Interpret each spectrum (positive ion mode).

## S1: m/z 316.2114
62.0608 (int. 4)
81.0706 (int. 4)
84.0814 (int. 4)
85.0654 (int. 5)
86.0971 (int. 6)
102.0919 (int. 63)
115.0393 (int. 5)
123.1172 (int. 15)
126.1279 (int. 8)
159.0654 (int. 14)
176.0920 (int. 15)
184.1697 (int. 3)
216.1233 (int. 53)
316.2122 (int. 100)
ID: [M+H]+ of C16H29NO5; best candidate, uncertain: COC(=O)CCC(=O)OCCN1C(C)(C)CC(O)CC1(C)C.
Possible structures for C16H29NO5 [M+H]+ (probability): COC(=O)CCC(=O)OCCN1C(C)(C)CC(O)CC1(C)C (62%) | C=C(CC(=O)OC)OOCCN1C(C)(C)CC(O)CC1(C)C (6%) | COC(=O)CCC(=O)OCCN1C(C)(C)CCC(O)C1(C)C (3%) | not listed (29%)

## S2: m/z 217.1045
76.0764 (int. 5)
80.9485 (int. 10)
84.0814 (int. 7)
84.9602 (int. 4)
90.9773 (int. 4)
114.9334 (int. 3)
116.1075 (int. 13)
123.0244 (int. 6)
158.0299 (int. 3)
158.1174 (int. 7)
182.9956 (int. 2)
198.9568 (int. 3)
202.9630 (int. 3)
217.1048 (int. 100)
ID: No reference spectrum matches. No formula scored well.

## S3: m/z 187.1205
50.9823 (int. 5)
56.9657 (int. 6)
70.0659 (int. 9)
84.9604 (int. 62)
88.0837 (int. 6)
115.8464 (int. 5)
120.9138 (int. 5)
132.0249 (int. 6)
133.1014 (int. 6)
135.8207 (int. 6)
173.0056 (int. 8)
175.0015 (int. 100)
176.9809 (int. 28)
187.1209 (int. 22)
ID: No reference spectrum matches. No formula scored well. Low-mass fragments fit 133.1014 C10H13+, 70.0659 C4H8N+.

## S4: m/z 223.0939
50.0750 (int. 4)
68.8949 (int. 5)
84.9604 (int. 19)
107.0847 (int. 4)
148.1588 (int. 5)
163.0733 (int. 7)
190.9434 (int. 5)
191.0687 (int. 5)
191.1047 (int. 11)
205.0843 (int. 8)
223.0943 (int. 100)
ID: Tentative composition C10H16NaO4+.

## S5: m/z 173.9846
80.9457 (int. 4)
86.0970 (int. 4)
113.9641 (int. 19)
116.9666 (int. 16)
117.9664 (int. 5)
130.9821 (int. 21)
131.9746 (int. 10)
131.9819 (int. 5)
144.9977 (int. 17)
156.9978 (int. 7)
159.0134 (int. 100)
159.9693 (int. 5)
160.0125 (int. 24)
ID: Likely inorganic or metal-containing ion.

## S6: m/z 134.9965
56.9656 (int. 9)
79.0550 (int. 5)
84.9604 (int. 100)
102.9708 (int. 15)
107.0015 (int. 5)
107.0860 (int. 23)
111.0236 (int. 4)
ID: Likely inorganic or metal-containing ion.

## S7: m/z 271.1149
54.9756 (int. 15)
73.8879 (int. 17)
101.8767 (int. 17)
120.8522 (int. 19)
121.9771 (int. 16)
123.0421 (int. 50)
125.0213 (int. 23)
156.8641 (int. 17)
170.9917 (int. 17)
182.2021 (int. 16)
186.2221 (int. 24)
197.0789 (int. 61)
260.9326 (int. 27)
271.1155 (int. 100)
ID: Tentative composition C11H20NaO6+. This spectrum alone may not be enough to confirm it.

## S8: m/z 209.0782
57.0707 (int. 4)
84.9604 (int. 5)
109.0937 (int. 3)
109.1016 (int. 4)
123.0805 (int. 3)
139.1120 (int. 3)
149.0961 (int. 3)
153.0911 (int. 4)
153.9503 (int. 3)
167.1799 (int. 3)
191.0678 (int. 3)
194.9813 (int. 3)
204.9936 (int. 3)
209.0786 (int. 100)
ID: Tentative composition C9H14NaO4+. This spectrum alone may not be enough to confirm it.

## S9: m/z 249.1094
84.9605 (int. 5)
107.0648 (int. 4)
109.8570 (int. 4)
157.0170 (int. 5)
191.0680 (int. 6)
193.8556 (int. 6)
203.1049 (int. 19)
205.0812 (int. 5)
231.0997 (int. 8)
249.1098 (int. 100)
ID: Tentative composition C12H18NaO4+. This spectrum alone may not be enough to confirm it.

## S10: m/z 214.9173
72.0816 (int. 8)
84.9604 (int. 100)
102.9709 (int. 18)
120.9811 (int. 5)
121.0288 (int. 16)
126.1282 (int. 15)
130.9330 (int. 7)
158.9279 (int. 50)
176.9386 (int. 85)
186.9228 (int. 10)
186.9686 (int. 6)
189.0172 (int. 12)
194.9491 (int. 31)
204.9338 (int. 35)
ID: Likely inorganic or metal-containing ion.

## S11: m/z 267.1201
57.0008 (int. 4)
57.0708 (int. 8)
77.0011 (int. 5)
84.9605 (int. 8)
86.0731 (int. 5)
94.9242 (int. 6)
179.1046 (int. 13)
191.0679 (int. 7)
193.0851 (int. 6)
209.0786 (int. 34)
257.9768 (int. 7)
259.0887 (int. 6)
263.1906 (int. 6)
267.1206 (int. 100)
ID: Tentative composition C12H20NaO5+. This spectrum alone may not be enough to confirm it.

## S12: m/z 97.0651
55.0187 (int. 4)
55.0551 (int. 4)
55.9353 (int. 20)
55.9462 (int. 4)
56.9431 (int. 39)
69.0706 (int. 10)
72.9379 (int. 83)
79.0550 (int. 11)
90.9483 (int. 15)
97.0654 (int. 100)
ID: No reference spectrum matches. No formula scored well. Precursor loses H2O to 79.0550, CO to 69.0706. Low-mass fragments fit 79.0550 C6H7+, 69.0706 C5H9+.

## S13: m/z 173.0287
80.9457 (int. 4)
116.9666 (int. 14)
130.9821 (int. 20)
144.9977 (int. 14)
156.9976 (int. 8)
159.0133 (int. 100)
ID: Probably not a sample metabolite as such: magnesium adduct ion, MgC4H6N4ONa+. A better scan would help confirm this.

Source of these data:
Instrument: Q Exactive
Preparation in this study: Commercial chemical standards in 96-well plate, positive-mode ESI, Q Exactive Orbitrap LC-MS/MS.
Method: positive ESI, Q Exactive Orbitrap
Material: N,N,N-TRIMETHYLLYSINE
Run type: standard
Study: MSMS-Chooser - GNPS00005
